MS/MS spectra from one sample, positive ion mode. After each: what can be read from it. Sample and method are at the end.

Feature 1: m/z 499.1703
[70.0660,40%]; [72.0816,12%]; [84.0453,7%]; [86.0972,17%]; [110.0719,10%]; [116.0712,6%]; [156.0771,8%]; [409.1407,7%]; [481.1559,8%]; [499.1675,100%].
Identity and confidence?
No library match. Formula: undetermined. By mass alone: 156.0771 C6H10N3O2+, 116.0712 C5H10NO2+, 110.0719 C5H8N3+, 86.0972 C5H12N+, 72.0816 C4H10N+, 70.0660 C4H8N+. Often a marker: 110.0719 (histidine immonium), 86.0972 (leucine or isoleucine immonium), 70.0660 (proline immonium); isomers are possible. RT 7.0 min.

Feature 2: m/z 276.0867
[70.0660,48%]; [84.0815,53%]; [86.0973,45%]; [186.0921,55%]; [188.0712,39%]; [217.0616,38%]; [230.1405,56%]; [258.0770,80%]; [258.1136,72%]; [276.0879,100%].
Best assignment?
Tentative composition C14H14NO5+. RT 7.0 min.
Fragment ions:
- m/z 276.0879 precursor
- m/z 258.0770 C14H12NO4+ (loss of H2O)
- m/z 188.0712 C11H10NO2+ (loss of C3H4O3)
- m/z 186.0921 C12H12NO+ (loss of C2H2O4)
- m/z 70.0660 C4H8N+

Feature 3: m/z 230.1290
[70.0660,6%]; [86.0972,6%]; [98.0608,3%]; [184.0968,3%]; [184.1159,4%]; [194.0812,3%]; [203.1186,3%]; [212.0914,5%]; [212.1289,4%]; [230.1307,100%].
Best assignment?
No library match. Formula: undetermined. Losses from the precursor: HCN to 203.1186. By mass alone: 98.0608 C5H8NO+, 86.0972 C5H12N+, 70.0660 C4H8N+. Often a marker: 86.0972 (leucine or isoleucine immonium), 70.0660 (proline immonium); isomers are possible. RT 7.0 min.

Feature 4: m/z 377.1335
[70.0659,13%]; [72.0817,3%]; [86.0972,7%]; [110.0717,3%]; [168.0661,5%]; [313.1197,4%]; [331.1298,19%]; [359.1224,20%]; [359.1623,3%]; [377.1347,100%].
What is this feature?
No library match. Formula: undetermined. Losses from the precursor: CH2O2 to 331.1298, CH2O2 + H2O to 313.1197. By mass alone: 168.0661 C8H10NO3+, 110.0717 C5H8N3+, 86.0972 C5H12N+, 70.0659 C4H8N+. Often a marker: 110.0717 (histidine immonium), 86.0972 (leucine or isoleucine immonium), 70.0659 (proline immonium); isomers are possible. RT 7.0 min.

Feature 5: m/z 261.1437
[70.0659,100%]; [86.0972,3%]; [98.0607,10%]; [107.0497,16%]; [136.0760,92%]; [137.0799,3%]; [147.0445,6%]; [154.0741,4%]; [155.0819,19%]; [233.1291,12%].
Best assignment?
Tentatively gamma-Glutamylleucine, CC(C)CC(NC(=O)CCC(N)C(=O)O)C(=O)O or a related isomer (C11H20N2O5, [M+H]+). Likely class: Carboxylic acids and derivatives. A better scan would help confirm this. RT 7.0 min.
Fragment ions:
- m/z 155.0819 C7H11N2O2+
- m/z 147.0445 C9H7O2+
- m/z 136.0760 C8H10NO+
- m/z 107.0497 C7H7O+
- m/z 98.0607 C5H8NO+
- m/z 70.0659 C4H8N+
Chance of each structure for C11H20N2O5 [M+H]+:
- 18% gamma-Glutamylleucine, CC(C)CC(NC(=O)CCC(N)C(=O)O)C(=O)O
- 4% gamma-Glu-Ile, CCC(C)C(NC(=O)CCC(N)C(=O)O)C(=O)O
- 78% none of these

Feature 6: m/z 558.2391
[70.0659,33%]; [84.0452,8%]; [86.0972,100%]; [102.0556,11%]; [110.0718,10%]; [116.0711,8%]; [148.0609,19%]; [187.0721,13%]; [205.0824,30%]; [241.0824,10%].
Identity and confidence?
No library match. Formula: undetermined. By mass alone: 148.0609 C5H10NO4+, 116.0711 C5H10NO2+, 110.0718 C5H8N3+, 102.0556 C4H8NO2+, 86.0972 C5H12N+, 84.0452 C4H6NO+, 70.0659 C4H8N+. Often a marker: 86.0972 (leucine or isoleucine immonium), 70.0659 (proline immonium); isomers are possible. RT 7.0 min.

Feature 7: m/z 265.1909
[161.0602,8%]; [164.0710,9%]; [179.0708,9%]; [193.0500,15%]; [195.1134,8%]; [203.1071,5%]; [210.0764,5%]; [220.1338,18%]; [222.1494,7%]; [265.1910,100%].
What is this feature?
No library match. Formula: undetermined. Losses from the precursor: C2H7N to 220.1338. RT 7.0 min.

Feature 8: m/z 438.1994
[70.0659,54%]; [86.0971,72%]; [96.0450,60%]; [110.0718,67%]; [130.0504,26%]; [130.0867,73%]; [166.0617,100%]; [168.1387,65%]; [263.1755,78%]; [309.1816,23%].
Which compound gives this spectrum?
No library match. Formula: undetermined. By mass alone: 168.1387 C10H18NO+, 130.0867 C6H12NO2+, 130.0504 C5H8NO3+, 110.0718 C5H8N3+, 96.0450 C5H6NO+, 86.0971 C5H12N+, 70.0659 C4H8N+. Often a marker: 110.0718 (histidine immonium), 86.0971 (leucine or isoleucine immonium), 70.0659 (proline immonium); isomers are possible. RT 7.0 min.

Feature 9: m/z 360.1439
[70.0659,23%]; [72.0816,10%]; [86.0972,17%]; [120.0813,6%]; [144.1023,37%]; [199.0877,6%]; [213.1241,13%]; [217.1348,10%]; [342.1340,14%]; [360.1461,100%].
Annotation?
Tentative composition C19H22NO6+. This spectrum alone may not be enough to confirm it. RT 7.0 min.
Fragment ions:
- m/z 360.1461 precursor
- m/z 342.1340 C19H20NO5+ (loss of H2O)
- m/z 144.1023 C7H14NO2+
- m/z 120.0813 C8H10N+
- m/z 86.0972 C5H12N+
- m/z 72.0816 C4H10N+
- m/z 70.0659 C4H8N+

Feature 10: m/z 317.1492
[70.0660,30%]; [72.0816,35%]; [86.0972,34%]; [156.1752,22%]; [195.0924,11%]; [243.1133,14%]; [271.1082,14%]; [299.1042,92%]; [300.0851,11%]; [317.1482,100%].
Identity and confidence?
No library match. Formula: undetermined. Losses from the precursor: C2H6O to 271.1082. By mass alone: 86.0972 C5H12N+, 72.0816 C4H10N+, 70.0660 C4H8N+. Often a marker: 86.0972 (leucine or isoleucine immonium), 70.0660 (proline immonium); isomers are possible. RT 7.0 min.

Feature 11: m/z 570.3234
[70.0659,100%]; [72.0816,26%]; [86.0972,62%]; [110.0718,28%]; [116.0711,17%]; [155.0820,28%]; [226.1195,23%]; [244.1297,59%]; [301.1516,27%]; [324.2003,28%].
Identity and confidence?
Tentative composition C25H44N7O8+. This spectrum alone may not be enough to confirm it. RT 7.0 min.
Fragment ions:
- m/z 324.2003 C10H26N7O5+
- m/z 301.1516 C12H21N4O5+
- m/z 244.1297 C10H18N3O4+
- m/z 226.1195 C10H16N3O3+
- m/z 155.0820 C7H11N2O2+
- m/z 116.0711 C5H10NO2+
- m/z 110.0718 C5H8N3+
- m/z 86.0972 C5H12N+
- m/z 72.0816 C4H10N+
- m/z 70.0659 C4H8N+

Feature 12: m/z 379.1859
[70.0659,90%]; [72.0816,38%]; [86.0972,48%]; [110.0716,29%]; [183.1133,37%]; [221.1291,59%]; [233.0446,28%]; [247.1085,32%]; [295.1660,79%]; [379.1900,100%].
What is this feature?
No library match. Formula candidates: C19H27N2O6+ (score 0.31, explains 74%). By mass alone: 110.0716 C5H8N3+, 86.0972 C5H12N+, 72.0816 C4H10N+, 70.0659 C4H8N+. Often a marker: 110.0716 (histidine immonium), 86.0972 (leucine or isoleucine immonium), 70.0659 (proline immonium); isomers are possible. RT 7.0 min.

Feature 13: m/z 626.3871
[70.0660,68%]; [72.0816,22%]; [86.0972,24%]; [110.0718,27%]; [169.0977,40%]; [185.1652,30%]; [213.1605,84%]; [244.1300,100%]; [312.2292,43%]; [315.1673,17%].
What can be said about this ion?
Tentative composition C29H52N7O8+. RT 7.0 min.
Fragment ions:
- m/z 315.1673 C13H23N4O5+
- m/z 312.2292 C16H30N3O3+
- m/z 244.1300 C10H18N3O4+
- m/z 213.1605 C11H21N2O2+
- m/z 185.1652 C10H21N2O+
- m/z 169.0977 C8H13N2O2+
- m/z 110.0718 C5H8N3+
- m/z 86.0972 C5H12N+
- m/z 72.0816 C4H10N+
- m/z 70.0660 C4H8N+

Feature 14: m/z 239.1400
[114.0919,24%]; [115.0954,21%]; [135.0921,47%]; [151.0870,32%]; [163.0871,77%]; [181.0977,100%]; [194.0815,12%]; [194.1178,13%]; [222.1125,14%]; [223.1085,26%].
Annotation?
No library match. Formula: undetermined. By mass alone: 151.0870 C8H11N2O+, 135.0921 C8H11N2+, 114.0919 C6H12NO+. RT 7.0 min.

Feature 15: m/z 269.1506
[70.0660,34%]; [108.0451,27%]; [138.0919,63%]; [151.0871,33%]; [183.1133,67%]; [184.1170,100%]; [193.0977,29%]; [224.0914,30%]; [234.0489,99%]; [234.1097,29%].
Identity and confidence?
Tentative composition C13H21N2O4+. A better scan would help confirm this. RT 7.0 min.
Fragment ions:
- m/z 193.0977 C10H13N2O2+ (loss of C3H8O2)
- m/z 183.1133 C9H15N2O2+ (loss of C4H6O2)
- m/z 151.0871 C8H11N2O+
- m/z 138.0919 C8H12NO+
- m/z 108.0451 C6H6NO+
- m/z 70.0660 C4H8N+

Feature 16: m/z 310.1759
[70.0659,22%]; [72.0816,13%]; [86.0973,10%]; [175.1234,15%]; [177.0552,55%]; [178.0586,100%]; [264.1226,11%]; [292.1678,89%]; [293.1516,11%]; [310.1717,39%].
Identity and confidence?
Tentative composition C15H24N3O4+. RT 7.0 min.
Fragment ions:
- m/z 293.1516 C15H21N2O4+ (loss of NH3)
- m/z 292.1678 C15H22N3O3+ (loss of H2O)
- m/z 177.0552 C10H9O3+
- m/z 175.1234 C11H15N2+
- m/z 86.0973 C5H12N+
- m/z 72.0816 C4H10N+
- m/z 70.0659 C4H8N+

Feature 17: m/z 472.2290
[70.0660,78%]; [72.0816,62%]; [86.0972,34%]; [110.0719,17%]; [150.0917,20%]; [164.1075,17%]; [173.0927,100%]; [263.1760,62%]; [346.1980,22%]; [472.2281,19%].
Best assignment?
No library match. Formula: undetermined. By mass alone: 173.0927 C7H13N2O3+, 164.1075 C10H14NO+, 150.0917 C9H12NO+, 110.0719 C5H8N3+, 86.0972 C5H12N+, 72.0816 C4H10N+, 70.0660 C4H8N+. Often a marker: 110.0719 (histidine immonium), 86.0972 (leucine or isoleucine immonium), 70.0660 (proline immonium); isomers are possible. RT 7.0 min.

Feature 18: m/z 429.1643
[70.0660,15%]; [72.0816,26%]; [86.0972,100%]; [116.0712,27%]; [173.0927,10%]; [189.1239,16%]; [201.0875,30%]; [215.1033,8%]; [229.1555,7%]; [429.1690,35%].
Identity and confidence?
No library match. Formula: undetermined. By mass alone: 173.0927 C7H13N2O3+, 116.0712 C5H10NO2+, 86.0972 C5H12N+, 72.0816 C4H10N+, 70.0660 C4H8N+. Often a marker: 86.0972 (leucine or isoleucine immonium); isomers are possible. RT 7.0 min.

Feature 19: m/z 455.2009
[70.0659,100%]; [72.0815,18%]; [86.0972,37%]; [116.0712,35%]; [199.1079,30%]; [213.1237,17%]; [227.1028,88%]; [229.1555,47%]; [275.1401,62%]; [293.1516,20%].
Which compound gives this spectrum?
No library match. Formula: undetermined. Losses from the precursor: C6H12O6 to 275.1401. By mass alone: 116.0712 C5H10NO2+, 86.0972 C5H12N+, 72.0815 C4H10N+, 70.0659 C4H8N+. Often a marker: 86.0972 (leucine or isoleucine immonium), 70.0659 (proline immonium); isomers are possible. RT 7.0 min.

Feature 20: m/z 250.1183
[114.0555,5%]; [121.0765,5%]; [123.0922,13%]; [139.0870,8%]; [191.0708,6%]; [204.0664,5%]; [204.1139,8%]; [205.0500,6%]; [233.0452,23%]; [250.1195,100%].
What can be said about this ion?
Tentative composition C12H16N3O3+. RT 7.0 min.
Fragment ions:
- m/z 250.1195 precursor
- m/z 204.1139 C11H14N3O+ (loss of CH2O2)
- m/z 204.0664 C11H10NO3+ (loss of CH6N2)
- m/z 191.0708 C11H11O3+ (loss of CH5N3)
- m/z 139.0870 C7H11N2O+
- m/z 123.0922 C7H11N2+
- m/z 121.0765 C7H9N2+
- m/z 114.0555 C5H8NO2+

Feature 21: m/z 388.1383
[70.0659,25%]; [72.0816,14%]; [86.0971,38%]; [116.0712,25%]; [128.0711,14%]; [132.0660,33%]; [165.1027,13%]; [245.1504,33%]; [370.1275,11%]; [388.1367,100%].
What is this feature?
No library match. Formula: undetermined. By mass alone: 165.1027 C9H13N2O+, 132.0660 C5H10NO3+, 128.0711 C6H10NO2+, 116.0712 C5H10NO2+, 86.0971 C5H12N+, 72.0816 C4H10N+, 70.0659 C4H8N+. Often a marker: 86.0971 (leucine or isoleucine immonium), 70.0659 (proline immonium); isomers are possible. RT 7.1 min.

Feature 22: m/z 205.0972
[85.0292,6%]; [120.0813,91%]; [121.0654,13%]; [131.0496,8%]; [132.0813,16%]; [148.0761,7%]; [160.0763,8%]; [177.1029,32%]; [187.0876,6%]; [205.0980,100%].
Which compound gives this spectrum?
Tentatively O=C1CNC(=O)C(Cc2ccccc2)N1 or a related isomer (C11H12N2O2, [M+H]+). Likely class: Carboxylic acids and derivatives. RT 7.1 min.
Fragment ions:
- m/z 205.0980 precursor
- m/z 187.0876 C11H11N2O+ (loss of H2O)
- m/z 177.1029 C10H13N2O+ (loss of CO)
- m/z 160.0763 C10H10NO+ (loss of CH3NO)
- m/z 148.0761 C9H10NO+ (loss of C2H3NO)
- m/z 132.0813 C9H10N+ (loss of C2H3NO2)
- m/z 131.0496 C9H7O+ (loss of C2H6N2O)
- m/z 121.0654 C8H9O+ (loss of C3H4N2O)
- m/z 120.0813 C8H10N+ (loss of C3H3NO2)
- m/z 85.0292 C4H5O2+
Chance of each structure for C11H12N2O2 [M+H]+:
- 56% O=C1CNC(=O)C(Cc2ccccc2)N1
- 44% none of these

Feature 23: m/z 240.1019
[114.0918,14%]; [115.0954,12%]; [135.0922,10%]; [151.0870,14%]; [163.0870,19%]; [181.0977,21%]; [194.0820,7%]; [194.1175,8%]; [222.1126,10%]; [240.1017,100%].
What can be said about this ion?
Composition C15H14NO2+; not identified further. This ion alone may not settle the call. RT 7.1 min.

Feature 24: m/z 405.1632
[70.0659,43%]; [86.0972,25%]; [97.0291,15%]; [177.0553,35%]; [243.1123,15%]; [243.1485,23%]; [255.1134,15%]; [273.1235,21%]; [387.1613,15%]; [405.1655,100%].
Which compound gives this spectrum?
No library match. Formula: undetermined. Losses from the precursor: C5H8O4 to 273.1235, C6H10O5 to 243.1123. By mass alone: 97.0291 C5H5O2+, 86.0972 C5H12N+, 70.0659 C4H8N+. Often a marker: 86.0972 (leucine or isoleucine immonium), 70.0659 (proline immonium); isomers are possible. RT 7.1 min.

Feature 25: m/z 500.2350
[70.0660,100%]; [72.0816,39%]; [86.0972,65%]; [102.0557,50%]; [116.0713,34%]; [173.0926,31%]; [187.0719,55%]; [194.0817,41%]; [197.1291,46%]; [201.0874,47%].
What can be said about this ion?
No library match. Formula candidates: C21H34N5O9+ (score 0.18, explains 100%). By mass alone: 173.0926 C7H13N2O3+, 116.0713 C5H10NO2+, 102.0557 C4H8NO2+, 86.0972 C5H12N+, 72.0816 C4H10N+, 70.0660 C4H8N+. Often a marker: 86.0972 (leucine or isoleucine immonium), 70.0660 (proline immonium); isomers are possible. RT 7.1 min.

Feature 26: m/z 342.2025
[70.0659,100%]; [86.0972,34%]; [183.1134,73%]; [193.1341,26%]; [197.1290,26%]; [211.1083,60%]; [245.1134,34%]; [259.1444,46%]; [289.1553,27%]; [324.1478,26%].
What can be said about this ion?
Tentative composition C16H28N3O5+. This ion alone may not settle the call. RT 7.1 min.
Fragment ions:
- m/z 289.1553 C16H21N2O3+ (loss of 2 H2O + NH3)
- m/z 259.1444 C15H19N2O2+ (loss of CH9NO3)
- m/z 245.1134 C10H17N2O5+ (loss of C6H11N)
- m/z 211.1083 C10H15N2O3+
- m/z 197.1290 C10H17N2O2+
- m/z 193.1341 C11H17N2O+
- m/z 183.1134 C9H15N2O2+
- m/z 86.0972 C5H12N+
- m/z 70.0659 C4H8N+

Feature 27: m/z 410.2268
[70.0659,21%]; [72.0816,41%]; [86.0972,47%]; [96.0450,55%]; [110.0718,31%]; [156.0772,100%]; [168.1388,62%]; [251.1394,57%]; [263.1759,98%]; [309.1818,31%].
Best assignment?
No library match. Formula: undetermined. By mass alone: 168.1388 C10H18NO+, 156.0772 C6H10N3O2+, 110.0718 C5H8N3+, 96.0450 C5H6NO+, 86.0972 C5H12N+, 72.0816 C4H10N+, 70.0659 C4H8N+. Often a marker: 110.0718 (histidine immonium), 86.0972 (leucine or isoleucine immonium), 70.0659 (proline immonium); isomers are possible. RT 7.1 min.

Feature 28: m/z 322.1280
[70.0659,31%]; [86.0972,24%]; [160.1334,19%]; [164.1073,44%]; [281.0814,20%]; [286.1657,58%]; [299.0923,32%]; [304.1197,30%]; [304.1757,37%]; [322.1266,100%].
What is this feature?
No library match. Formula: undetermined. Losses from the precursor: H2O to 304.1197. By mass alone: 164.1073 C10H14NO+, 86.0972 C5H12N+, 70.0659 C4H8N+. Often a marker: 86.0972 (leucine or isoleucine immonium), 70.0659 (proline immonium); isomers are possible. RT 7.1 min.

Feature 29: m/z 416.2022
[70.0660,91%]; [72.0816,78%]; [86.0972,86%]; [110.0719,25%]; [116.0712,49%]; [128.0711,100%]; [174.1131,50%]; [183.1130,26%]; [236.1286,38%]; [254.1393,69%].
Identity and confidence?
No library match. Formula candidates: C18H30N3O8+ (score 0.32, explains 79%). By mass alone: 174.1131 C8H16NO3+, 128.0711 C6H10NO2+, 116.0712 C5H10NO2+, 110.0719 C5H8N3+, 86.0972 C5H12N+, 72.0816 C4H10N+, 70.0660 C4H8N+. Often a marker: 110.0719 (histidine immonium), 86.0972 (leucine or isoleucine immonium), 70.0660 (proline immonium); isomers are possible. RT 7.1 min.

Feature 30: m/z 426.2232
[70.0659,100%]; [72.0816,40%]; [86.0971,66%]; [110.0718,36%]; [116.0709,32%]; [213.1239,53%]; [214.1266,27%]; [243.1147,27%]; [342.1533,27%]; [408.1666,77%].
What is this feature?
Tentative composition C20H32N3O7+. This ion alone may not settle the call. RT 7.1 min.
Fragment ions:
- m/z 213.1239 C10H17N2O3+
- m/z 116.0709 C5H10NO2+
- m/z 110.0718 C5H8N3+
- m/z 86.0971 C5H12N+
- m/z 72.0816 C4H10N+
- m/z 70.0659 C4H8N+

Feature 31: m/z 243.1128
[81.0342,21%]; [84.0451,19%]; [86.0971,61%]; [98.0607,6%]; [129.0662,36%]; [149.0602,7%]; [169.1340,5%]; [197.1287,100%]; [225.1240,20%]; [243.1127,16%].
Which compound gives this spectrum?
Composition C14H15N2O2+; not identified further. This ion alone may not settle the call. RT 7.1 min.

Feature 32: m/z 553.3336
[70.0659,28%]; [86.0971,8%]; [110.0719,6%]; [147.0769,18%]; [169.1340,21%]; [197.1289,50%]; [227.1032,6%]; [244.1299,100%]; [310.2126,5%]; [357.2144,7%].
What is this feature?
Tentatively CC(C)CC(N)C(=O)N1CCCC1C(=O)NC(C(=O)N1CCCC1C(=O)NC(CCC(N)=O)C(=O)O)C(C)C or a related isomer (C26H44N6O7, [M+H]+). RT 7.1 min.
Fragment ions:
- m/z 357.2144 C16H29N4O5+
- m/z 244.1299 C10H18N3O4+
- m/z 227.1032 C10H15N2O4+
- m/z 197.1289 C10H17N2O2+
- m/z 169.1340 C9H17N2O+
- m/z 147.0769 C5H11N2O3+
- m/z 110.0719 C5H8N3+
- m/z 86.0971 C5H12N+
- m/z 70.0659 C4H8N+
Chance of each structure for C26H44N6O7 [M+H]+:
- 51% CC(C)CC(N)C(=O)N1CCCC1C(=O)NC(C(=O)N1CCCC1C(=O)NC(CCC(N)=O)C(=O)O)C(C)C
- 49% none of these

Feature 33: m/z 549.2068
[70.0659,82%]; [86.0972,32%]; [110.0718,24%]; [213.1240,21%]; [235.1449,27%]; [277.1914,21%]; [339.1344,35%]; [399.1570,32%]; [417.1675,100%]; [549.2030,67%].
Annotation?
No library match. Formula candidates: C26H33N2O11+ (score 0.08, explains 80%). Losses from the precursor: C5H8O4 to 417.1675. By mass alone: 110.0718 C5H8N3+, 86.0972 C5H12N+, 70.0659 C4H8N+. Often a marker: 110.0718 (histidine immonium), 86.0972 (leucine or isoleucine immonium), 70.0659 (proline immonium); isomers are possible. RT 7.1 min.

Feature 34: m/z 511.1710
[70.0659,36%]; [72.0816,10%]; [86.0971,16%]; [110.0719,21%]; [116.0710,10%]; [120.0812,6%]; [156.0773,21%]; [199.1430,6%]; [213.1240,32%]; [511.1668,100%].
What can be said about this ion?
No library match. Formula: undetermined. By mass alone: 156.0773 C6H10N3O2+, 120.0812 C8H10N+, 116.0710 C5H10NO2+, 110.0719 C5H8N3+, 86.0971 C5H12N+, 72.0816 C4H10N+, 70.0659 C4H8N+. Often a marker: 120.0812 (phenylalanine immonium), 110.0719 (histidine immonium), 86.0971 (leucine or isoleucine immonium); isomers are possible. RT 7.1 min.

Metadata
Source given for the study: cereal vinegar sediment (food)
MS platform: Q Exactive HF-X
Run details: method: positive mode, HSS T3, Q Exactive HF-X; extract: 80% methanol; material: cereal vinegar sediment
Dataset: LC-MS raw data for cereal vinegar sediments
